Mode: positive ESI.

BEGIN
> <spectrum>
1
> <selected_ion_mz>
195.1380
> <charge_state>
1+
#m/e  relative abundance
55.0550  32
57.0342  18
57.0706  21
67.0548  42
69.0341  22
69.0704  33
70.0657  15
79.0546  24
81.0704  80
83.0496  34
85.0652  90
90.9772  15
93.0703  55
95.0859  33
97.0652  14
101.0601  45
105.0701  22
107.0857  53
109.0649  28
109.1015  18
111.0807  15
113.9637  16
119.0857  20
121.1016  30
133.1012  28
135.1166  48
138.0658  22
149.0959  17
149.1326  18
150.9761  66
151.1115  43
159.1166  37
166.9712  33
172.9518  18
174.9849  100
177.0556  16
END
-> Losses from the precursor: 2 H2O to 159.1166, CH2O2 to 149.1326, C2H6O to 149.0959, C2H4O2 to 135.1166. Small ions: 149.1326 C11H17+, 133.1012 C10H13+, 121.1016 C9H13+, 119.0857 C9H11+, 111.0807 C7H11O+, 109.1015 C8H13+, 109.0649 C7H9O+, 107.0857 C8H11+, 105.0701 C8H9+, 101.0601 C5H9O2+, 97.0652 C6H9O+, 95.0859 C7H11+, 93.0703 C7H9+, 85.0652 C5H9O+, 83.0496 C5H7O+, 81.0704 C6H9+, 79.0546 C6H7+, 69.0704 C5H9+, 69.0341 C4H5O+, 67.0548 C5H7+. No formula scored well. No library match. tR 4.1 min.

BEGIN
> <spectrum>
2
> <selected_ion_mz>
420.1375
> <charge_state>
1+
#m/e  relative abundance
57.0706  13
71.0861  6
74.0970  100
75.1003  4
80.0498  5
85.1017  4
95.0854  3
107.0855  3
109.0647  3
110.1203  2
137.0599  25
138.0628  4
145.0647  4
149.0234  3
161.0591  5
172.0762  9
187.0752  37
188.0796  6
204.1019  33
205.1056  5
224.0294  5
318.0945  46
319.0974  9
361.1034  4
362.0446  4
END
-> Small ions: 80.0498 C5H6N+, 74.0970 C4H12N+, 71.0861 C5H11+. No formula scored well. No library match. tR 4.1 min.

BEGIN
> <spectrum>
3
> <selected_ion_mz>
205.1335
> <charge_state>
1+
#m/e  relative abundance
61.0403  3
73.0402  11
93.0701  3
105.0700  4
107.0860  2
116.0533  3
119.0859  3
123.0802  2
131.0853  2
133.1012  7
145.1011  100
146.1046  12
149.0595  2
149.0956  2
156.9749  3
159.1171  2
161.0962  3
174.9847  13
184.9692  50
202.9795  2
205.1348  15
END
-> C12H17N2O+; most likely C12H16N2O as [M+H]+. No structure assigned. tR 4.1 min.
Peak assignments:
m/z 205.1348 C12H17N2O+ precursor
m/z 145.1011 C11H13+
m/z 133.1012 C10H13+
m/z 105.0700 C8H9+
m/z 73.0402 C2H5N2O+

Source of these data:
Source given for the study: environmental samples
Mass spectrometer: Q Exactive HF
Preparation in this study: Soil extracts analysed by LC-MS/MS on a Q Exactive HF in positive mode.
Setting: forest
Material: forest soil
Method: positive mode LC-MS/MS, Q Exactive HF
Dataset: Tuebingen Forest Soil Meta-Metabolome
Accession: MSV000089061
